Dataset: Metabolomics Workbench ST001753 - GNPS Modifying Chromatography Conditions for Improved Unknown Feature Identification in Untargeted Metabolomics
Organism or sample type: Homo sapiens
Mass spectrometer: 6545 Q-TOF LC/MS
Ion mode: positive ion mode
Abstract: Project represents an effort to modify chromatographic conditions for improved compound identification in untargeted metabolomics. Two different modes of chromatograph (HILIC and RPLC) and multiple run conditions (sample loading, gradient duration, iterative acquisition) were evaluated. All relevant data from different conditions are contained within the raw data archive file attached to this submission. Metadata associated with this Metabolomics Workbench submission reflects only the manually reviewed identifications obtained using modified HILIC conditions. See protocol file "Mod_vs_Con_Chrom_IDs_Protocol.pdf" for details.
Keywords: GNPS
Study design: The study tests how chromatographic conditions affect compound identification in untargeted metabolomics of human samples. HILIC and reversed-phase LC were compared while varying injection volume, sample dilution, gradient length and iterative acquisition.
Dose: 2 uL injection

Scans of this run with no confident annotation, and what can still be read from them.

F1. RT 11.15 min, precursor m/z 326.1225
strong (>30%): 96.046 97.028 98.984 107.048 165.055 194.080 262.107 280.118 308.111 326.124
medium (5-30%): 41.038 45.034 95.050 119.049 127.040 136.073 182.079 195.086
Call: Tentatively N-Fructosyl tyrosine, O=C(O)C(Cc1ccc(O)cc1)NCC1(O)OC(CO)C(O)C1O or a related isomer (C15H21NO8, [M+H-H2O]+). Likely class: Carboxylic acids and derivatives. Confidence 0.67.
Ranked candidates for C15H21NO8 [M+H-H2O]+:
  N-Fructosyl tyrosine, O=C(O)C(Cc1ccc(O)cc1)NCC1(O)OC(CO)C(O)C1O: 23%
  N-(1-deoxy-fructopyranos-1-yl)-tyrosine betaine, O=C(O)C(Cc1ccc(O)cc1)NCC1(O)OCC(O)C(O)C1O: 12%
  O=C(O)C(Cc1ccc(O)cc1)NCC(=O)C(O)C(O)C(O)CO: 8%
  O=C(O)C(Cc1ccc(O)cc1)NC1(CO)OC(CO)C(O)C1O: 7%
  other: 50%
Peak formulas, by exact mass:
  41.038: C3H5+
  45.034: C2H5O+
  95.050: C6H7O+
  97.028: C5H5O2+
  107.048: C7H7O+
  119.049: C8H7O+
  165.055: C9H9O3+
  194.080: C10H12NO3+
  195.086: C7H15O6+
  262.107: C14H16NO4+ (loss of CH2O2 + H2O)
  280.118: C14H18NO5+ (loss of CH2O2)
  326.124: precursor

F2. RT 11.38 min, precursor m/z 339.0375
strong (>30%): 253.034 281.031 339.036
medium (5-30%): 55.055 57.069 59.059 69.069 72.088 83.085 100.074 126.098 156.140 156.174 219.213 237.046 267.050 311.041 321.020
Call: Low-mass fragments fit 83.085 C6H11+, 69.069 C5H9+, 55.055 C4H7+.

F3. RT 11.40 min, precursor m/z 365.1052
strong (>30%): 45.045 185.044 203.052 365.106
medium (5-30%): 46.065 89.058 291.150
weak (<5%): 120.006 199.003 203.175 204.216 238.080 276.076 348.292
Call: C12H22NaO11+; most likely C12H22O11 as [M+Na]+. No structure assigned. Confidence 0.79.
Peak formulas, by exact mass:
  185.044: C8H9O5+
  203.052: C6H12NaO6+
  365.106: precursor

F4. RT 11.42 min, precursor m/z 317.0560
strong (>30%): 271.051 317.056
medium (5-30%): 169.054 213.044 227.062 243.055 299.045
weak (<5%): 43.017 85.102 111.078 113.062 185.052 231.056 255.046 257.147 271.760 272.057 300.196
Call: Losses from the precursor: H2O to 299.045, CH2O2 to 271.051, C2H2O3 to 243.055. Candidate ion formulas, none certain: C13H14N2NaO4S+, score 0.17.

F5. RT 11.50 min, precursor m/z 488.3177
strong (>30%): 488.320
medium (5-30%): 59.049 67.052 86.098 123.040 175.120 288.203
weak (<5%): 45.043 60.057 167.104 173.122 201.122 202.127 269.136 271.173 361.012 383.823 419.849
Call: Low-mass fragments fit 59.049 C3H7O+.

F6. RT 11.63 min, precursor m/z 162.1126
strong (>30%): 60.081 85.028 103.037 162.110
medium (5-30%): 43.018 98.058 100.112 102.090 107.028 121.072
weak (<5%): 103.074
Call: Low-mass fragments fit 100.112 C6H14N+, 60.081 C3H10N+, 43.018 C2H3O+.

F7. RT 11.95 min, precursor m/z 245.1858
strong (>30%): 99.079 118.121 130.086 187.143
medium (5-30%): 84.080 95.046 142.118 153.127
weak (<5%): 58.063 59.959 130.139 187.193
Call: C12H25N2O3+; most likely C12H24N2O3 as [M+H]+. No structure assigned. Confidence 0.76.
Ranked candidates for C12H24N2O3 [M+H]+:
  2-amino-6-(hexanoylamino)hexanoic acid, CCCCCC(=O)NCCCCC(N)C(=O)O: 22%
  6-amino-2-(hexanoylamino)hexanoic acid, CCCCCC(=O)NC(CCCCN)C(=O)O: 9%
  6-amino-2-(4-methylpentanoylamino)hexanoic acid, CC(C)CCC(=O)NC(CCCCN)C(=O)O (in silico): 3%
  2-amino-6-(4-methylpentanoylamino)hexanoic acid, CC(C)CCC(=O)NCCCCC(N)C(=O)O (in silico): 3%
  other: 63%
Peak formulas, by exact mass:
  84.080: C5H10N+
  130.086: C6H12NO2+
  153.127: C10H17O+ (loss of C2H8N2O2)
  187.143: C9H19N2O2+ (loss of C3H6O)

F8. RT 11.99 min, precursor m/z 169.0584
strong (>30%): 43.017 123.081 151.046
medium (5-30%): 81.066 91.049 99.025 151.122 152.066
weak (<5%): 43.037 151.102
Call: Tentative composition C5H10N2NaO3+. This ion alone may not settle the call.

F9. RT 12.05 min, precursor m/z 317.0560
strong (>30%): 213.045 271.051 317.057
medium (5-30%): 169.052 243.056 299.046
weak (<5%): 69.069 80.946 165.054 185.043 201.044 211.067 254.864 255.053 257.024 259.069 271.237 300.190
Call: Losses from the precursor: H2O to 299.046, CH2O2 to 271.051.

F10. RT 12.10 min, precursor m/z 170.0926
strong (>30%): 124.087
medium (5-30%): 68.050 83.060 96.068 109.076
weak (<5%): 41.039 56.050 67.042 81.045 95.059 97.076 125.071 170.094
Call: [M+H]+ of C7H11N3O2, probably 1-Methyl-L-histidine, Cn1cnc(CC(N)C(=O)O)c1. Confidence 0.88.
Ranked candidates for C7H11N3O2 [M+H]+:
  1-Methyl-L-histidine, Cn1cnc(CC(N)C(=O)O)c1: 88%
  other: 12%
Peak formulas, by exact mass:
  56.050: C3H6N+
  68.050: C4H6N+
  83.060: C4H7N2+ from *c1cn(C)cn1
  97.076: C5H9N2+ from *Cc1cn(C)cn1
  109.076: C6H9N2+ (loss of CH3NO2)
  124.087: C6H10N3+ (loss of CH2O2)
  170.094: precursor

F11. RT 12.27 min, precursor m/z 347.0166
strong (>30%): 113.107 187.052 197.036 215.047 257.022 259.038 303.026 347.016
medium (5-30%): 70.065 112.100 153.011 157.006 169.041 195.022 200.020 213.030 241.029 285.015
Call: Losses from the precursor: CO2 to 303.026. Low-mass fragments fit 113.107 C6H13N2+, 70.065 C4H8N+.

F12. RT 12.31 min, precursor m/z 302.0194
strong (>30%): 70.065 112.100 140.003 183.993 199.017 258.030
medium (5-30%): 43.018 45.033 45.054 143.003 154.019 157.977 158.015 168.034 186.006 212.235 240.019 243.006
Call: Losses from the precursor: CO2 to 258.030. Low-mass fragments fit 70.065 C4H8N+, 45.033 C2H5O+, 43.018 C2H3O+. Possible markers: 70.065 (proline immonium).

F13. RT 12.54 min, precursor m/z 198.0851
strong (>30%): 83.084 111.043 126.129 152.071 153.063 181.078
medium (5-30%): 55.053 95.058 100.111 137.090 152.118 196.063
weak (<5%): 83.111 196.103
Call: The ion is C6H13N3NaO3+. This ion alone may not settle the call. Some main peaks are unassigned, so the spectrum may be mixed.

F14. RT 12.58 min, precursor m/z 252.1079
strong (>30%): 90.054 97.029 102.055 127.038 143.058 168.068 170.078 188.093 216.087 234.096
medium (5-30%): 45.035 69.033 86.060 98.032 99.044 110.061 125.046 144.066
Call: C9H18NO7+; most likely C9H17NO7 as [M+H]+. No structure assigned. Likely class: Carboxylic acids and derivatives. Confidence 0.95.
Ranked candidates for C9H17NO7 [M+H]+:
  N-(1-Deoxy-1-fructosyl)alanine, CC(NCC1(O)OC(CO)C(O)C1O)C(=O)O: 17%
  N-(1-deoxy-fructopyranos-1-yl)-alanine betaine, CC(NCC1(O)OCC(O)C(O)C1O)C(=O)O: 11%
  CC(NCC(=O)C(O)C(O)C(O)CO)C(=O)O: 6%
  CC(NC(C=O)C(O)C(O)C(O)CO)C(=O)O: 4%
  CC(NC1(CO)OCC(O)C(O)C1O)C(=O)O: 4%
  other: 58%
Peak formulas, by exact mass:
  69.033: C4H5O+
  86.060: C4H8NO+
  90.054: C3H8NO2+
  97.029: C5H5O2+
  99.044: C5H7O2+
  102.055: C4H8NO2+
  110.061: C6H8NO+
  125.046: C6H7NO2+•
  127.038: C6H7O3+
  144.066: C6H10NO3+
  216.087: C9H14NO5+ (loss of 2 H2O)
  234.096: C9H16NO6+ (loss of H2O)

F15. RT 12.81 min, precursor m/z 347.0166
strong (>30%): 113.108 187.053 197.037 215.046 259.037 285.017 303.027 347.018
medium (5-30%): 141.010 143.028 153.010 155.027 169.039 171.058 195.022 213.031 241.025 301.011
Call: Losses from the precursor: CO2 to 303.027, CH2O2 to 301.011. Low-mass fragments fit 113.108 C6H13N2+. Candidate ion formulas, none certain: C9H14N2NaO7P2+, score 0.10.
